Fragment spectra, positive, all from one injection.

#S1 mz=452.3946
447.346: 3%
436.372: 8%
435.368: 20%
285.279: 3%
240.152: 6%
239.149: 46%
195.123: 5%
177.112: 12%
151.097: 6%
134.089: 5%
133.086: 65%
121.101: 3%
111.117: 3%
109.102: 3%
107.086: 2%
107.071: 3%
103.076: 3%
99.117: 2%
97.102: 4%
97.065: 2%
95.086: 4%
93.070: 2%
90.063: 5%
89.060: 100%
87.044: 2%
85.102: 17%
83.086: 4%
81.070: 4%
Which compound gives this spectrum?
Likely CCCCCCCCCCCCCCOCCOCCOCCOCCOCCO or a close isomer (C24H50O6, [M+NH4]+). Observed at 5.8 min.
Annotated peaks: 85.102 C6H13+; 97.102 C7H13+; 151.097 C6H15O4+; 195.123 C8H19O5+; 239.149 C10H23O6+; 435.368 C24H51O6+
Ranked candidates for C24H50O6 [M+NH4]+: 72% CCCCCCCCCCCCCCOCCOCCOCCOCCOCCO; 28% not listed

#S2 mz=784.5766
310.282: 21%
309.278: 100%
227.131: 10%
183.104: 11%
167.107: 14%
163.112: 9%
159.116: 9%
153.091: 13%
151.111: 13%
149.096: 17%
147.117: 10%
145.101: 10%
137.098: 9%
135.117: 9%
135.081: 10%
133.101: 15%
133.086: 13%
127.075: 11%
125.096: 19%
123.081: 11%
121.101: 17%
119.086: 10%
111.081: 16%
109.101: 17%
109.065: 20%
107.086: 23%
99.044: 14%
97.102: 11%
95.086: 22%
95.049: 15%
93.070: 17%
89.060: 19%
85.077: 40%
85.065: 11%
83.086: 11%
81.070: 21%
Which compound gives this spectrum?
Ion C40H82NO13+, likely [M+NH4]+ of C40H78O13; structure open. A better scan would help confirm this. Observed at 5.9 min.
Annotated peaks: 81.070 C6H9+; 83.086 C6H11+; 85.065 C5H9O+; 89.060 C4H9O2+; 93.070 C7H9+; 95.049 C6H7O+; 95.086 C7H11+; 97.102 C7H13+; 99.044 C5H7O2+; 107.086 C8H11+; 109.065 C7H9O+; 109.101 C8H13+; 111.081 C7H11O+; 119.086 C9H11+; 127.075 C7H11O2+; 135.117 C10H15+; 145.101 C11H13+; 147.117 C11H15+; 151.111 C10H15O+; 159.116 C12H15+; 163.112 C11H15O+; 167.107 C10H15O2+; 183.104 C13H13N+•; 309.278 C20H37O2+
Ranked candidates for C40H78O13 [M+NH4]+: 16% CCCCCCCCC=CCCCCCCCC(=O)OCCOCCOCCOCCOCCOCCOCCOCCOCCOCCOCCO (in silico); 84% not listed

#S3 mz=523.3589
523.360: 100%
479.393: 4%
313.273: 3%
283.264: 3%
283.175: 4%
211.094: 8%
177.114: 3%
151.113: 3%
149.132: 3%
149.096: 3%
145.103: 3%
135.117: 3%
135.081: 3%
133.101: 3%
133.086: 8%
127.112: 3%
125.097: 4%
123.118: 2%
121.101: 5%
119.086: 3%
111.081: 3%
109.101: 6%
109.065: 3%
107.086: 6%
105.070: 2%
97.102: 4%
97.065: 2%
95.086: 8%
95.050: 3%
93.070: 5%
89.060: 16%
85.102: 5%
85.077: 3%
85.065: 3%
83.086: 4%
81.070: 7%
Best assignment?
Best ion formula, uncertain: C28H52NaO7+. Observed at 5.9 min.
Annotated peaks: 81.070 C6H9+; 83.086 C6H11+; 85.065 C5H9O+; 85.102 C6H13+; 93.070 C7H9+; 95.050 C6H7O+; 95.086 C7H11+; 97.065 C6H9O+; 97.102 C7H13+; 105.070 C8H9+; 107.086 C8H11+; 109.065 C7H9O+; 109.101 C8H13+; 111.081 C7H11O+; 119.086 C9H11+; 127.112 C8H15O+; 135.117 C10H15+; 149.132 C11H17+; 211.094 C9H16NaO4+; 283.175 C12H27O7+; 283.264 C18H35O2+; 313.273 C19H37O3+; 523.360 precursor

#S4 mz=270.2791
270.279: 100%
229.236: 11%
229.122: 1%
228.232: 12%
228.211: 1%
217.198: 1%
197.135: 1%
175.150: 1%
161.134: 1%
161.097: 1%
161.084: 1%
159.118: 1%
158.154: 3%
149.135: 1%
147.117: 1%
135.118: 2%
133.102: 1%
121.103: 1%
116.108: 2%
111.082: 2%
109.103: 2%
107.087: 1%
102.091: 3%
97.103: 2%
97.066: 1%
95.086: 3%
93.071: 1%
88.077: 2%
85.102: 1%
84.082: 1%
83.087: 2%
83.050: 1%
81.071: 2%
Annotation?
Ion C17H36NO+, likely [M+H]+ of C17H35NO; structure open. Observed at 5.8 min.

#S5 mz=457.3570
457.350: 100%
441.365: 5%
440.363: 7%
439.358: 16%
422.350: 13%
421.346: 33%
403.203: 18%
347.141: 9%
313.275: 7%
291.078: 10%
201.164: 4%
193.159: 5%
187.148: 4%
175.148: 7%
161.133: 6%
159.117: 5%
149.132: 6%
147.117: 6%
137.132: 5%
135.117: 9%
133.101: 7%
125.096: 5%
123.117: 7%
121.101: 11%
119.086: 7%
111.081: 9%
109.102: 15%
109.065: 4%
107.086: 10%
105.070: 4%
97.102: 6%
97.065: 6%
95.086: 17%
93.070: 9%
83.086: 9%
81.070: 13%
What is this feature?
By mass alone: 161.133 C12H17+, 159.117 C12H15+, 149.132 C11H17+, 147.117 C11H15+, 137.132 C10H17+, 135.117 C10H15+, 123.117 C9H15+, 119.086 C9H11+, 111.081 C7H11O+, 109.102 C8H13+, 109.065 C7H9O+, 107.086 C8H11+, 105.070 C8H9+, 97.102 C7H13+, 97.065 C6H9O+, 95.086 C7H11+, 93.070 C7H9+, 83.086 C6H11+, 81.070 C6H9+. Observed at 5.8 min.

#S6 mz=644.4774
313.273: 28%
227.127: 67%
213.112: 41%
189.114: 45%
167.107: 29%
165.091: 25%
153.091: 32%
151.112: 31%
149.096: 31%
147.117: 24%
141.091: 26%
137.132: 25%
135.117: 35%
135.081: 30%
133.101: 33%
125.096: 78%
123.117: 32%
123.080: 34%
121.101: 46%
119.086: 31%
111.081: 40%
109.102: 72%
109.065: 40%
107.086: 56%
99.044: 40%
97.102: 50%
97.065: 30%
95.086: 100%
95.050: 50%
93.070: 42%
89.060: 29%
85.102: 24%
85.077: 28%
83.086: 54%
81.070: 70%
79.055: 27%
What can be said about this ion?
By mass alone: 147.117 C11H15+, 137.132 C10H17+, 135.117 C10H15+, 123.117 C9H15+, 119.086 C9H11+, 111.081 C7H11O+, 109.102 C8H13+, 109.065 C7H9O+, 107.086 C8H11+, 99.044 C5H7O2+, 97.102 C7H13+, 97.065 C6H9O+, 95.086 C7H11+, 95.050 C6H7O+, 93.070 C7H9+, 89.060 C4H9O2+, 85.102 C6H13+, 85.077 C4H9N2+, 83.086 C6H11+, 81.070 C6H9+, 79.055 C6H7+. Often a marker: 89.060 (polyethylene glycol unit); isomers are possible. Observed at 5.8 min.

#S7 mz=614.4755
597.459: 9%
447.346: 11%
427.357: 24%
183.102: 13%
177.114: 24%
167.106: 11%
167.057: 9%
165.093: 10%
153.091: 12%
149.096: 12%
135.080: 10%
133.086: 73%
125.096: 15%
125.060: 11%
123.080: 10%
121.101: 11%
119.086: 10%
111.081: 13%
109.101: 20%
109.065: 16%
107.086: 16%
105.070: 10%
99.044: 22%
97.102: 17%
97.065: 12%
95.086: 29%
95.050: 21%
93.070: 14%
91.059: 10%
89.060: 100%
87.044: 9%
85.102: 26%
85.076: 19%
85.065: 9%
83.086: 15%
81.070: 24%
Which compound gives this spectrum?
By mass alone: 119.086 C9H11+, 111.081 C7H11O+, 109.101 C8H13+, 109.065 C7H9O+, 107.086 C8H11+, 105.070 C8H9+, 99.044 C5H7O2+, 97.102 C7H13+, 97.065 C6H9O+, 95.086 C7H11+, 95.050 C6H7O+, 93.070 C7H9+, 89.060 C4H9O2+, 87.044 C4H7O2+, 85.102 C6H13+, 85.076 C4H9N2+, 85.065 C5H9O+, 83.086 C6H11+, 81.070 C6H9+. Often a marker: 89.060 (polyethylene glycol unit); isomers are possible. Observed at 5.9 min.

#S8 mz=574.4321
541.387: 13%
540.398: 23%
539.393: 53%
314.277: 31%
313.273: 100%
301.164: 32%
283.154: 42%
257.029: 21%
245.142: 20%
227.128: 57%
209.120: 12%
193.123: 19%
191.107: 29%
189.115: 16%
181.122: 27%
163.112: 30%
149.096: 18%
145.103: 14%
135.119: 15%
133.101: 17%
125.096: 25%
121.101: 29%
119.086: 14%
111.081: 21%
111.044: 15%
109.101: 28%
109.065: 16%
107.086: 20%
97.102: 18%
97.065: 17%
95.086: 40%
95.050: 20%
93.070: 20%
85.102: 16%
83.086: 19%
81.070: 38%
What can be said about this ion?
Best ion formula, uncertain: C31H60NO8+. A better scan would help confirm this. Observed at 5.9 min.
Annotated peaks: 81.070 C6H9+; 83.086 C6H11+; 85.102 C6H13+; 93.070 C7H9+; 95.050 C6H7O+; 95.086 C7H11+; 97.065 C6H9O+; 97.102 C7H13+; 107.086 C8H11+; 109.065 C7H9O+; 109.101 C8H13+; 111.044 C6H7O2+; 111.081 C7H11O+; 119.086 C9H11+; 163.112 C11H15O+; 181.122 C11H17O2+; 189.115 C12H15NO+•; 191.107 C12H15O2+; 193.123 C12H17O2+; 209.120 C15H15N+•; 227.128 C12H19O4+; 245.142 C15H19NO2+•; 283.154 C15H23O5+; 301.164 C15H25O6+; 313.273 C19H37O3+; 539.393 C31H55O7+

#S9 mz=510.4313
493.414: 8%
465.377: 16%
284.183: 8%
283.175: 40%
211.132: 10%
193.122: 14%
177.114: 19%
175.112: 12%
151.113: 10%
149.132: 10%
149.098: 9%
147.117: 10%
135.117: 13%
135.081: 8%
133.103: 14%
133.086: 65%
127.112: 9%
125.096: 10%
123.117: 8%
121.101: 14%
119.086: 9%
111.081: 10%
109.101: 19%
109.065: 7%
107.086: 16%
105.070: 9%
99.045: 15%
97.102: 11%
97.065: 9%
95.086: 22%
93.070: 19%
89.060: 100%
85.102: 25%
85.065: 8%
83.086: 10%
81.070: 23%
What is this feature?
By mass alone: 149.132 C11H17+, 147.117 C11H15+, 135.117 C10H15+, 123.117 C9H15+, 119.086 C9H11+, 111.081 C7H11O+, 109.101 C8H13+, 109.065 C7H9O+, 107.086 C8H11+, 105.070 C8H9+, 99.045 C5H7O2+, 97.102 C7H13+, 97.065 C6H9O+, 95.086 C7H11+, 93.070 C7H9+, 89.060 C4H9O2+, 85.102 C6H13+, 85.065 C5H9O+, 83.086 C6H11+, 81.070 C6H9+. Often a marker: 89.060 (polyethylene glycol unit); isomers are possible. Observed at 5.8 min.

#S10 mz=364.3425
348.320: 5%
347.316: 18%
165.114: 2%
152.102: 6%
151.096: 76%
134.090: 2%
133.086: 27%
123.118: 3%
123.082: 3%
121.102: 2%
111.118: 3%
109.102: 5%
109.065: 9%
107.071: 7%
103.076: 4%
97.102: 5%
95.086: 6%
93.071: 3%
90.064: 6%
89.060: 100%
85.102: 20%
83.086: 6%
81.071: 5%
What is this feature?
Tentatively 2-[2-(2-tetradecoxyethoxy)ethoxy]ethanol, CCCCCCCCCCCCCCOCCOCCOCCO or a related isomer (C20H42O4, [M+NH4]+). Observed at 5.8 min.
Annotated peaks: 81.071 C6H9+; 83.086 C6H11+; 85.102 C6H13+; 95.086 C7H11+; 97.102 C7H13+; 103.076 C5H11O2+; 107.071 C4H11O3+; 109.065 C7H9O+; 109.102 C8H13+; 151.096 C6H15O4+; 347.316 C20H43O4+
Ranked candidates for C20H42O4 [M+NH4]+: 60% 2-[2-(2-tetradecoxyethoxy)ethoxy]ethanol, CCCCCCCCCCCCCCOCCOCCOCCO; 40% not listed

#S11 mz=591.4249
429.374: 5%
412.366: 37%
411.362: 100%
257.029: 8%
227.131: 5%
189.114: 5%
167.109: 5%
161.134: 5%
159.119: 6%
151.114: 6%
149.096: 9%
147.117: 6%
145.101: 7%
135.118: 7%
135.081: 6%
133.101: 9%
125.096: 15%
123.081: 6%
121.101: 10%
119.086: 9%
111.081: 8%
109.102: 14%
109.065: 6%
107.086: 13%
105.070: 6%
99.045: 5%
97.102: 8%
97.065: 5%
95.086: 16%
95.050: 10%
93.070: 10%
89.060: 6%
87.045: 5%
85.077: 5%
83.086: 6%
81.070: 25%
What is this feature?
Ion C35H59O7+, likely [M+H]+ of C35H58O7; structure open. Observed at 5.8 min.
Annotated peaks: 81.070 C6H9+; 83.086 C6H11+; 87.045 C4H7O2+; 93.070 C7H9+; 95.050 C6H7O+; 95.086 C7H11+; 97.065 C6H9O+; 97.102 C7H13+; 99.045 C5H7O2+; 105.070 C8H9+; 107.086 C8H11+; 109.065 C7H9O+; 109.102 C8H13+; 111.081 C7H11O+; 119.086 C9H11+; 145.101 C11H13+; 147.117 C11H15+; 411.362 C29H47O+; 429.374 C29H49O2+
Ranked candidates for C35H58O7 [M+H]+: 26% CCC(CCC(C)C1CCC2C3C(=O)C=C4CC(OC5OC(CO)C(O)C(O)C5O)CCC4(C)C3CCC12C)C(C)C; 74% not listed

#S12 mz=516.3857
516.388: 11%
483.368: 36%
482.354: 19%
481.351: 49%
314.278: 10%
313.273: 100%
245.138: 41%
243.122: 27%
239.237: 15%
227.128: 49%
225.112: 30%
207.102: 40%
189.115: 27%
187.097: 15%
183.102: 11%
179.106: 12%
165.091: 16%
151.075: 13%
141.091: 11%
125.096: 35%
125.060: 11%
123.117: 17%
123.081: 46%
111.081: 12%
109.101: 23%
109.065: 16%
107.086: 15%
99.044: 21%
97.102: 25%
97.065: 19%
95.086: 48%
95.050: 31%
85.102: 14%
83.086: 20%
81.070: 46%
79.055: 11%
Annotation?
Best ion formula, uncertain: C26H55NNaO7+. This ion alone may not settle the call. Observed at 5.8 min.
Annotated peaks: 79.055 C6H7+; 81.070 C6H9+; 83.086 C6H11+; 85.102 C6H13+; 95.050 C6H7O+; 95.086 C7H11+; 97.065 C6H9O+; 97.102 C7H13+; 99.044 C5H7O2+; 107.086 C8H11+; 109.065 C7H9O+; 109.101 C8H13+; 111.081 C7H11O+; 123.117 C9H15+; 125.060 C7H9O2+; 141.091 C8H13O2+; 151.075 C9H11O2+; 165.091 C10H13O2+; 179.106 C11H15O2+; 183.102 C10H15O3+; 187.097 C9H15O4+; 189.115 C12H15NO+•; 207.102 C12H15O3+; 225.112 C12H17O4+; 227.128 C12H19O4+; 239.237 C16H31O+; 243.122 C12H19O5+; 245.138 C12H21O5+; 313.273 C19H37O3+; 516.388 precursor

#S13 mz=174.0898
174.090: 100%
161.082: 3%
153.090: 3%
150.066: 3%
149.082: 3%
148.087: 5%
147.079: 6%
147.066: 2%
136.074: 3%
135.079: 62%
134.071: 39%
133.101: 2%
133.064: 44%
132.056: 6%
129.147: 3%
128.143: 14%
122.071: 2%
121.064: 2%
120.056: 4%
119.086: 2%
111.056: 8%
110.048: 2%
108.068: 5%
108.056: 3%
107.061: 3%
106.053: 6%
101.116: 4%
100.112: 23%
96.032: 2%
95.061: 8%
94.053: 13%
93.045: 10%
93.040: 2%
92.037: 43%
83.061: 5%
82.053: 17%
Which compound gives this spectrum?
Losses from the precursor: HCN to 147.079. By mass alone: 120.056 C6H6N3+, 107.061 C6H7N2+, 95.061 C5H7N2+, 83.061 C4H7N2+. Observed at 5.8 min.

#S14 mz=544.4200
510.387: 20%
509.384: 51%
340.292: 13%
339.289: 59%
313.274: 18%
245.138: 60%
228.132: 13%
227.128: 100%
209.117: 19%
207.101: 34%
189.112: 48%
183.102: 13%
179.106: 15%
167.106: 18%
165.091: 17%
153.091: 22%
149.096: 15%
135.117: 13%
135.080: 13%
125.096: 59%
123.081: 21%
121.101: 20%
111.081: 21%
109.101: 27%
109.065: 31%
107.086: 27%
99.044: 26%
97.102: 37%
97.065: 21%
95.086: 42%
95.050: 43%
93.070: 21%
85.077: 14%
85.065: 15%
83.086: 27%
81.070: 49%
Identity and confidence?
Best ion formula, uncertain: C30H58NO7+. Observed at 5.9 min.
Annotated peaks: 81.070 C6H9+; 83.086 C6H11+; 85.065 C5H9O+; 93.070 C7H9+; 95.050 C6H7O+; 95.086 C7H11+; 97.065 C6H9O+; 97.102 C7H13+; 99.044 C5H7O2+; 107.086 C8H11+; 109.065 C7H9O+; 109.101 C8H13+; 111.081 C7H11O+; 135.117 C10H15+; 165.091 C10H13O2+; 167.106 C10H15O2+; 179.106 C11H15O2+; 183.102 C10H15O3+; 189.112 C9H17O4+; 207.101 C12H15O3+; 209.117 C12H17O3+; 227.128 C12H19O4+; 245.138 C12H21O5+; 313.274 C19H37O3+; 339.289 C21H39O3+; 509.384 C30H53O6+

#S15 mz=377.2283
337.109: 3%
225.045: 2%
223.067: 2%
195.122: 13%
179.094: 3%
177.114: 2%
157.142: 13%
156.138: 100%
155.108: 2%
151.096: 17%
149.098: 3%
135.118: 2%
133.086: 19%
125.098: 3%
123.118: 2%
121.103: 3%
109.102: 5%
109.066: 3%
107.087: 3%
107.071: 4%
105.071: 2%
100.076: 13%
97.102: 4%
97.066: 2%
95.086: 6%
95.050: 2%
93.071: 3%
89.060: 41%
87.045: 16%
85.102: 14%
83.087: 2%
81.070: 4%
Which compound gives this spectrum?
By mass alone: 109.102 C8H13+, 100.076 C5H10NO+, 95.086 C7H11+, 89.060 C4H9O2+, 87.045 C4H7O2+, 85.102 C6H13+. Often a marker: 89.060 (polyethylene glycol unit); isomers are possible. Candidate ion formulas, none certain: C17H33N2O7+ (score 0.47, explains 78%). Observed at 5.8 min.

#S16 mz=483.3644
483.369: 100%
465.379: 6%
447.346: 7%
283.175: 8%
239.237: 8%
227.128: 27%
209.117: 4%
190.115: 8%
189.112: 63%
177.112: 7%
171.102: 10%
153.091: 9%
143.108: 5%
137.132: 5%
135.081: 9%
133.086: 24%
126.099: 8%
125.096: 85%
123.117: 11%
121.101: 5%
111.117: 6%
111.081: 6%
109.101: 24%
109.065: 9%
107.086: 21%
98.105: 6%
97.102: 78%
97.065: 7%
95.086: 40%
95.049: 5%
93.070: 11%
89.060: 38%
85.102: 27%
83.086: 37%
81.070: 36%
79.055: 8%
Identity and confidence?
By mass alone: 137.132 C10H17+, 123.117 C9H15+, 111.117 C8H15+, 111.081 C7H11O+, 109.101 C8H13+, 109.065 C7H9O+, 107.086 C8H11+, 97.102 C7H13+, 97.065 C6H9O+, 95.086 C7H11+, 95.049 C6H7O+, 93.070 C7H9+, 89.060 C4H9O2+, 85.102 C6H13+, 83.086 C6H11+, 81.070 C6H9+, 79.055 C6H7+. Often a marker: 89.060 (polyethylene glycol unit); isomers are possible. Observed at 5.9 min.

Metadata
Listed for the study as a whole: Homo sapiens, environmental samples
Instrument: Orbitrap (Q-Exactive)
Preparation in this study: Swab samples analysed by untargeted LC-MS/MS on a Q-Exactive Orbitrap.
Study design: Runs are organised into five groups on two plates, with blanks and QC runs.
Material: swab
Accession: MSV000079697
